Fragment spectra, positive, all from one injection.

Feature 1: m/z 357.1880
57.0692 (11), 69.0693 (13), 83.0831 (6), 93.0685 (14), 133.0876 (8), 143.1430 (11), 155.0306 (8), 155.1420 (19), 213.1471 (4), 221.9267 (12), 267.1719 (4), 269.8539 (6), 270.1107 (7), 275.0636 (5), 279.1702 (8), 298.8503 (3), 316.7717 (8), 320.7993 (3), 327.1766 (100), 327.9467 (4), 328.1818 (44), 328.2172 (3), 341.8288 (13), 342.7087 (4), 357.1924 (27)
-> Losses from the precursor: CH2O to 327.1766. Fragments with one fitting formula: 143.1430 C9H19O+, 69.0693 C5H9+, 57.0692 C4H9+. tR 198 s.

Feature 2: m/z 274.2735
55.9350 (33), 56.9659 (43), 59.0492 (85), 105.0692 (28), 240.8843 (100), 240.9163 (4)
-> Tentative composition C16H36NO2+. Much of the strong signal is not assigned to this ion. tR 200 s.

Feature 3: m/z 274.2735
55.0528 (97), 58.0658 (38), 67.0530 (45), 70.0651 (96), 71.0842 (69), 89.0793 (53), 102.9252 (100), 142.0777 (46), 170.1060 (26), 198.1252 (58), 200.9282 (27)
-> Tentative composition C16H36NO2+. tR 200 s.

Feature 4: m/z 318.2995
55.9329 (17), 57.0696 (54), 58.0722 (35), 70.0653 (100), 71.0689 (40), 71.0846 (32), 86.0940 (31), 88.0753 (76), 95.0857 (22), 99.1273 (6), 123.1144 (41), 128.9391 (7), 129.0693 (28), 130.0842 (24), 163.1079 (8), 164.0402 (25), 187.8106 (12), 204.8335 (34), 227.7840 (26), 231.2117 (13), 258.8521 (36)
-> Tentative composition C18H40NO3+. tR 200 s.

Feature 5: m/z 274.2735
58.0660 (22, C3H8N+), 59.0491 (18, C3H7O+), 70.0648 (31, C4H8N+), 81.0682 (4), 87.0427 (17), 88.0755 (41, C4H10NO+), 102.0878 (12), 106.0858 (21, C4H12NO2+), 144.1022 (18), 159.8847 (12), 173.1304 (6), 192.8545 (5), 212.2348 (40), 213.2334 (3), 232.8929 (15), 256.2625 (7, C16H34NO+ (loss of H2O)), 257.2697 (10), 274.2736 (100, C16H36NO2+ (precursor))
-> [M+H]+ of C16H35NO2; a weak lead is Lauryldiethanolamine, CCCCCCCCCCCCN(CCO)CCO or something close to it. (p = 0.61). tR 199 s.
Chance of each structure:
0.44 Lauryldiethanolamine, CCCCCCCCCCCCN(CCO)CCO as [M+H]+
0.36 Palmitic acid, CCCCCCCCCCCCCCCC(=O)O as [M+NH4]+
0.20 something else

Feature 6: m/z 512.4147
57.0699 (100, C4H9+), 71.0849 (29, C5H11+), 89.0590 (19, C4H9O2+), 100.1120 (34), 269.0622 (23), 412.7375 (22)
-> Composition C26H58NO8+; not identified further. This scan alone may not settle the call. (p = 0.93). tR 199 s.

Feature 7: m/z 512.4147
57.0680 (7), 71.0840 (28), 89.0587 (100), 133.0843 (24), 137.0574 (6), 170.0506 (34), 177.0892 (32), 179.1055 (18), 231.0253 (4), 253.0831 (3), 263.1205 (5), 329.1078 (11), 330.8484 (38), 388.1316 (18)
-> Composition C26H58NO8+; not identified further. This scan alone may not settle the call. Much of the strong signal is not assigned to this ion. tR 199 s.

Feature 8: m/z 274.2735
57.0701 (100, C4H9+), 58.0707 (15), 59.0485 (14, C3H7O+), 71.0842 (8), 82.0630 (5), 88.0751 (22, C4H10NO+), 100.0752 (17, C5H10NO+), 106.0854 (7, C4H12NO2+), 115.8959 (10), 154.8867 (12), 161.0952 (7), 174.8949 (8), 212.2408 (7), 246.1115 (9)
-> Ion C16H36NO2+, likely [M+H]+ of C16H35NO2; structure open. (p = 0.72). tR 199 s.
Chance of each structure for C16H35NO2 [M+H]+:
0.17 Lauryldiethanolamine, CCCCCCCCCCCCN(CCO)CCO
0.83 something else

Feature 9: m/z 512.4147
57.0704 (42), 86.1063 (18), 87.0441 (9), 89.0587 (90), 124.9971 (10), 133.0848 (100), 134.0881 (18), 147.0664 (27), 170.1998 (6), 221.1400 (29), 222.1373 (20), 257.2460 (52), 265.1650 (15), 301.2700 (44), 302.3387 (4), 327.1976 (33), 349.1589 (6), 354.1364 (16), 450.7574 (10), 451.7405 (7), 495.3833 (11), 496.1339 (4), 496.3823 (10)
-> Tentative composition C26H58NO8+. tR 199 s.

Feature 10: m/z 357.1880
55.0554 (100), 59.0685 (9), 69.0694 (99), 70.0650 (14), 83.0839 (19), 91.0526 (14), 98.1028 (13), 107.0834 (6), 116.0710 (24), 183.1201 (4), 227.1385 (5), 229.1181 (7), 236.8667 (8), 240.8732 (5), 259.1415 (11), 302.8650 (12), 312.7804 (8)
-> Fragments with one fitting formula: 116.0710 C5H10NO2+, 70.0650 C4H8N+, 69.0694 C5H9+. tR 198 s.

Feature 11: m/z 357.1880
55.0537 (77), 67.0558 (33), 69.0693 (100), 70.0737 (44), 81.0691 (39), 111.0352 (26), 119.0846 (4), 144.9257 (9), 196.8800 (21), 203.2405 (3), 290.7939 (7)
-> Fragments with one fitting formula: 81.0691 C6H9+, 69.0693 C5H9+, 55.0537 C4H7+. tR 198 s.

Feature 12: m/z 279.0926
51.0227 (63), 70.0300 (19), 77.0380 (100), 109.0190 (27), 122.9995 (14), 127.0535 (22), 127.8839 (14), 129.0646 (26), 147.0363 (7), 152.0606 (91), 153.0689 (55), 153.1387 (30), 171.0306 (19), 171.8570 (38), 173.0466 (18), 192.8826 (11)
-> Tentative composition C18H16OP+. tR 199 s.

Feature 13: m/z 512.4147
57.0689 (28, C4H9+), 59.0490 (18, C3H7O+), 69.0709 (35), 73.0284 (63, C3H5O2+), 85.1004 (36, C6H13+), 89.0599 (100, C4H9O2+), 90.0655 (9), 133.0827 (16), 306.0804 (12), 336.2612 (32), 418.1281 (21), 419.2282 (4), 433.0046 (10), 435.2187 (31), 454.0319 (21), 477.7505 (12)
-> Ion C26H58NO8+, likely [M+NH4]+ of C26H54O8; structure open. (p = 0.74). tR 201 s.
Chance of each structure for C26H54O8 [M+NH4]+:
0.30 Dodecylheptaglycol, CCCCCCCCCCCCOCCOCCOCCOCCOCCOCCOCCO
0.12 CCCCCCOCCOCCOCCOCCOCCOCCOCCOCCCCCC
0.58 something else

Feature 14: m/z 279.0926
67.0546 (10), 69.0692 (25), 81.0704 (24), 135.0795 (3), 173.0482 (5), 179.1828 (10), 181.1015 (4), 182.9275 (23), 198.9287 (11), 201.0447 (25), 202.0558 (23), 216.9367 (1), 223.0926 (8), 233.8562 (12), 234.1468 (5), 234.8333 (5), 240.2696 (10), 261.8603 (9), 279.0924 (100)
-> Composition C18H16OP+; not identified further. tR 198 s.

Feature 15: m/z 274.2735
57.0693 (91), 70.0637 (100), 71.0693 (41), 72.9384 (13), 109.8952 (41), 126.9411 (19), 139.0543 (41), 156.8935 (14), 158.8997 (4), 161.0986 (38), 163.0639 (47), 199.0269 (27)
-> Tentative composition C16H36NO2+. Much of the strong signal is not assigned to this ion. tR 198 s.

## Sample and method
Species: Tunicata
Instrument: 6545 Q-TOF LC/MS
Preparation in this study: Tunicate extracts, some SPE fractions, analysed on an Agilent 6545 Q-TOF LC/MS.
Material: tunicate
Method: Agilent 6545 Q-TOF LC/MS
Data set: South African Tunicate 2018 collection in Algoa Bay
